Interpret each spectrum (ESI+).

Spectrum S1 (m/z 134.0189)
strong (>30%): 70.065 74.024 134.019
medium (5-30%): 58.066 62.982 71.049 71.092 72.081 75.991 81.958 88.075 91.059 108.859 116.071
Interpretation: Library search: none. No formula scored well. Retention time: 73 s.

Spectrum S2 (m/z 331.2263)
strong (>30%): 53.039 [C4H5+] 54.071 56.965 57.070 [C4H9+] 67.054 [C5H7+] 78.927 79.055 [C6H7+] 81.070 [C6H9+] 86.985 91.054 [C7H7+] 93.070 [C7H9+] 95.049 [C6H7O+] 95.086 [C7H11+] 131.897 147.117 [C11H15+] 313.215
Interpretation: Ion C21H31O3+, likely [M+H]+ of C21H30O3; structure open. Retention time: 428 s.
Possible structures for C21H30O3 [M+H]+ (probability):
  Bezisterim, C#CC1(O)CCC2C3C(O)C=C4CC(O)CCC4(C)C3CCC21C: 0.32
  CC12CCC(O)CC1=CC=C1C2CCC2(C)C(C(=O)CO)CCC12: 0.07
  11-Hydroxy-THC, CCCCCc1cc(O)c2c(c1)OC(C)(C)C1CCC(CO)=CC21: 0.03
  other: 0.58

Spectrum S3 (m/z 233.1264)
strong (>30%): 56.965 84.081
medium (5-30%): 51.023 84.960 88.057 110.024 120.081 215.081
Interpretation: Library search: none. No formula scored well. Low-mass fragments fit 120.081 C8H10N+, 110.024 C5H4NO2+, 84.081 C5H10N+, 51.023 C4H3+. Possible markers: 120.081 (phenylalanine immonium), 84.081 (lysine or pipecolate immonium). Retention time: 165 s.

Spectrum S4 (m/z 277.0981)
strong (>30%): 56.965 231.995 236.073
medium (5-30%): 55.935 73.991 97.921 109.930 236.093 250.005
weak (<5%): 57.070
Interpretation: Likely calcium adduct ion: CaC14H18N2Na+. Retention time: 157 s.

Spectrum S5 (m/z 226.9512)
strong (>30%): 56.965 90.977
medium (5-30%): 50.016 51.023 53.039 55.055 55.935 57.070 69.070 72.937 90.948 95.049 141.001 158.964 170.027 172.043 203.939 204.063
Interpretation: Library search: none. No formula scored well. Retention time: 293 s.

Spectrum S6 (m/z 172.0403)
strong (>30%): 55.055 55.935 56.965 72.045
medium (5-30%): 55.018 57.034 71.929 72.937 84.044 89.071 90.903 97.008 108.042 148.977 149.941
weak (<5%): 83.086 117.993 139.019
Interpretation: Ion formula probably C5H11NNaO2S+. Another ion of the same compound would help confirm this. Some main peaks are unassigned, so the spectrum may be mixed. Retention time: 100 s.

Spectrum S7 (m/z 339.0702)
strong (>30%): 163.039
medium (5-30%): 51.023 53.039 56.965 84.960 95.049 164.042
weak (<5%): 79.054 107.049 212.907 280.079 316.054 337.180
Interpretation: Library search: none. Tentative formulas, best first: C15H15O9+, score 0.80; C9H16N4O8P+, score 0.14. Top candidate: [M+H]+ of C15H14O9. If C15H15O9+: fragment formulas: 163.039 C9H7O3+, 107.049 C7H7O+, 95.049 C6H7O+, 53.039 C4H5+, 51.023 C4H3+. Neutral losses: C6H8O6 to 163.039. Retention time: 279 s.

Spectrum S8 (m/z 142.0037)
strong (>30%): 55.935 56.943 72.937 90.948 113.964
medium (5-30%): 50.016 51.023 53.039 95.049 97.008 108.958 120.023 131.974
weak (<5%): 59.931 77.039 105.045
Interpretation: Composition C6H5O2S+; not identified further. The selected precursor is its M+1 isotope peak. Retention time: 22 s.

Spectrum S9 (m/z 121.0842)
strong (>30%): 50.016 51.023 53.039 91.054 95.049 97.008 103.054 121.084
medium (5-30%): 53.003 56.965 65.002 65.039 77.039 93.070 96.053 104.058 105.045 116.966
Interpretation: Composition C8H10N+; not identified further. The selected precursor is its M+1 isotope peak. Retention time: 181 s.

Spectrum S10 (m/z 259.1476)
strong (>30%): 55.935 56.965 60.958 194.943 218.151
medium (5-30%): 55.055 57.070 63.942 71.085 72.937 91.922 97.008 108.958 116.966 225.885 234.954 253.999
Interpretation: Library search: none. No formula scored well. Low-mass fragments fit 71.085 C5H11+, 57.070 C4H9+, 55.055 C4H7+. Retention time: 61 s.

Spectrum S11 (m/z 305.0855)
strong (>30%): 173.044 [C6H6N4NaO+] 305.087 [precursor]
medium (5-30%): 90.977 282.272
weak (<5%): 84.057
Interpretation: Ion C11H14N4NaO5+, likely [M+Na]+ of C11H14N4O5; structure open. A better scan would help confirm this. Retention time: 160 s.

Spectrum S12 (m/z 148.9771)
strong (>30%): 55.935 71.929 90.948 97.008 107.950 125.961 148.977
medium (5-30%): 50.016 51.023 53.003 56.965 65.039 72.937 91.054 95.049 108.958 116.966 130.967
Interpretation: Likely inorganic or metal-containing ion. Retention time: 166 s.

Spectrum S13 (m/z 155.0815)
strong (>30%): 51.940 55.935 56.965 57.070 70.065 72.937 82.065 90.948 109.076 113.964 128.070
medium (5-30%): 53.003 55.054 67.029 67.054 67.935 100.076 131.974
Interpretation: Composition C7H11N2O2+; not identified further. Some main peaks are unassigned, so the spectrum may be mixed. Retention time: 112 s.

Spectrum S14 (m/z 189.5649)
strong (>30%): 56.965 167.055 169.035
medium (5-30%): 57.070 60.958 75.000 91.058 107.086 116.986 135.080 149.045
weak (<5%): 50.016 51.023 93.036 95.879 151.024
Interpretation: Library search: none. No formula scored well. Retention time: 399 s.

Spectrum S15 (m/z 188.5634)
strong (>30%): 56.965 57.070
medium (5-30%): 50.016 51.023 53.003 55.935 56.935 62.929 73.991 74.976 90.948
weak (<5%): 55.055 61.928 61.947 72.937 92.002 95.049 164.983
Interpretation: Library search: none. No formula scored well. Retention time: 46 s.

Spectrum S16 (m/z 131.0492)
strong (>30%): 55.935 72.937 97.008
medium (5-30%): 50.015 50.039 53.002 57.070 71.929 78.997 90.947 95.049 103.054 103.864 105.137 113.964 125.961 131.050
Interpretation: Ion formula probably C9H7O+. Retention time: 409 s.

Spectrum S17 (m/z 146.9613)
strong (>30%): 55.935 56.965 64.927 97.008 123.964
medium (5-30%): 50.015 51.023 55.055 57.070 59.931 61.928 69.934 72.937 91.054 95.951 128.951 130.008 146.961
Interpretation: Likely inorganic or metal-containing ion. Retention time: 24 s.

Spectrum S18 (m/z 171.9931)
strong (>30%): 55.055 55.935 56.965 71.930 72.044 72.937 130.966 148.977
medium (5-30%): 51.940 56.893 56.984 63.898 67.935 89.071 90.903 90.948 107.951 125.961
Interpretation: Likely inorganic or metal-containing ion. Retention time: 134 s.

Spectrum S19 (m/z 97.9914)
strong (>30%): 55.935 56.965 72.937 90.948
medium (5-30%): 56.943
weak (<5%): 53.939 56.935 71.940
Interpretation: Likely inorganic or metal-containing ion. Retention time: 46 s.

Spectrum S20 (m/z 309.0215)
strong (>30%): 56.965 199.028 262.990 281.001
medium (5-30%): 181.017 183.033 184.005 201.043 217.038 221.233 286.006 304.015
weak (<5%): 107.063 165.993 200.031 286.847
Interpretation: Likely calcium adduct ion: CaC11H13N2O4S+. Retention time: 341 s.

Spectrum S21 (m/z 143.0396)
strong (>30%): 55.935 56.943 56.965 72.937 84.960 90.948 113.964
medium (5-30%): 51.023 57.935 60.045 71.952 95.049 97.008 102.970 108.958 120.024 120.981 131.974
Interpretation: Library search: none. No formula scored well. Low-mass fragments fit 95.049 C6H7O+. Retention time: 61 s.

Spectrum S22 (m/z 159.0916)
strong (>30%): 50.016 [C4H2+•] 51.023 [C4H3+] 53.039 [C4H5+] 55.935 72.937 95.049 117.057 [C8H7N+•] 130.065 [C9H8N+ (loss of CH3N)] 132.081 [C9H10N+ (loss of HCN)] 159.092 [precursor]
medium (5-30%): 63.023 [C5H3+ (loss of C5H8N2)] 77.039 [C6H5+ (loss of C4H6N2)] 97.008 105.045 [C6H5N2+ (loss of C4H6)] 115.055 [C9H7+ (loss of CH4N2)] 118.065 [C8H8N+ (loss of C2H3N)] 125.002 141.000
Interpretation: Composition C10H11N2+; not identified further. Another ion of the same compound would help confirm this. Retention time: 270 s.

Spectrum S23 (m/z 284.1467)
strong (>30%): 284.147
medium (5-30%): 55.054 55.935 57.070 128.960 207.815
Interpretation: Ion formula probably C12H23NNaO5+. Another ion of the same compound would help confirm this. Retention time: 418 s.

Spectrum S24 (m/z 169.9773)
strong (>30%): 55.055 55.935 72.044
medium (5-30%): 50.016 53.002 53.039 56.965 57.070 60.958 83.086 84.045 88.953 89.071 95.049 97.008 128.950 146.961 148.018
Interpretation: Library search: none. No formula scored well. Retention time: 412 s.

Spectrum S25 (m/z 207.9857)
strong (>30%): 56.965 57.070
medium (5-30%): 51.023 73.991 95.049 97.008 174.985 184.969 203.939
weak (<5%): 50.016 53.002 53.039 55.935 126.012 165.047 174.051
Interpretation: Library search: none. No formula scored well. Retention time: 294 s.

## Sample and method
Organism or sample type: Homo sapiens
Acquired on: Q Exactive
Material: plasma
Clinical group: first episode psychosis
Title: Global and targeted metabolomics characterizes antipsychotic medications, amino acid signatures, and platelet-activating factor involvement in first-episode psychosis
